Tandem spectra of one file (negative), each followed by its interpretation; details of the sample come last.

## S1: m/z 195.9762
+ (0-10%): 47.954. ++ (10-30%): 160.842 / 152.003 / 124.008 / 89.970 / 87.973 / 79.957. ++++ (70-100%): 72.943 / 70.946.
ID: Likely inorganic or metal-containing ion. It comes off at 3.6 min. CE 77.

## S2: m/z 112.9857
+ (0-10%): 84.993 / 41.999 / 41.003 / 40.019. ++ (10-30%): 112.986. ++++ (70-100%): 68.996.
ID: [M-H]- of C2HF3O2, probably Trifluoroacetic acid, O=C(O)C(F)(F)F. It comes off at 3.6 min. CE 77.
Candidates for C2HF3O2 [M-H]-, with the chance of each: Trifluoroacetic acid, O=C(O)C(F)(F)F: 82%; other: 18%
Peak assignments: 112.986 C2F3O2- precursor; 68.996 CF3- (loss of CO2)

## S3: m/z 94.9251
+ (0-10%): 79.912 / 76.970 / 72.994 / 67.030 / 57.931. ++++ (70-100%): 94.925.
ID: Likely inorganic or metal-containing ion. This scan alone may not settle the call. It comes off at 3.6 min. CE 77.

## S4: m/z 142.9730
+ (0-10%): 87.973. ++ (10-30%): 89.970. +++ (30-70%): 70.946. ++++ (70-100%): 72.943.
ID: Likely inorganic or metal-containing ion. It comes off at 3.6 min. CE 77.

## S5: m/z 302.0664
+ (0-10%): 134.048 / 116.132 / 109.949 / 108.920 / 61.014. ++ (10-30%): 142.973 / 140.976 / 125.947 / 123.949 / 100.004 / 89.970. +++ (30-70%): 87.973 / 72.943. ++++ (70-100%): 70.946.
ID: Likely inorganic or metal-containing ion. It comes off at 3.6 min. CE 77.

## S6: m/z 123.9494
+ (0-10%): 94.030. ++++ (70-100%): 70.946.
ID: Likely inorganic or metal-containing ion. This scan alone may not settle the call. It comes off at 3.6 min. CE 77.

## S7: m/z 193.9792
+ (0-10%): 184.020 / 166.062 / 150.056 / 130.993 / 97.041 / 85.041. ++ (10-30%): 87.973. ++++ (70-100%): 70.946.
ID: No formula scored well. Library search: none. It comes off at 3.6 min. CE 77.

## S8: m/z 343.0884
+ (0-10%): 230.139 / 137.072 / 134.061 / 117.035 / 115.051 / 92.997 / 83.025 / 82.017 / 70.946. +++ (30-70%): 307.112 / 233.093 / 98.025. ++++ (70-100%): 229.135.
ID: [M+Cl]- of C15H20N2O3S, probably benzylpenilloic acid, CC1(C)SC(CNC(=O)Cc2ccccc2)NC1C(=O)O. This ion alone may not settle the call. It comes off at 3.6 min. CE 77.
Peak assignments: 307.112 C15H19N2O3S- (loss of HCl); 233.093 C12H13N2O3-; 229.135 C14H17N2O-; 137.072 C7H9N2O-; 134.061 C8H8NO- from *NC(=O)Cc1ccccc1; 115.051 C4H7N2O2-; 98.025 C4H4NO2-

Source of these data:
Source: Mus musculus
Acquired on: Thermo orbitrap exploris 240
Treatment: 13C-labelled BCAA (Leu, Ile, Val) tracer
Material: differentiated brown adipocytes
Genotype: MBC knockout
Time: 24 h
Sample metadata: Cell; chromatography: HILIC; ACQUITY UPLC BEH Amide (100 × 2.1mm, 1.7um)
Study: 13C BCAA tracing in differentiated brown adipocyte
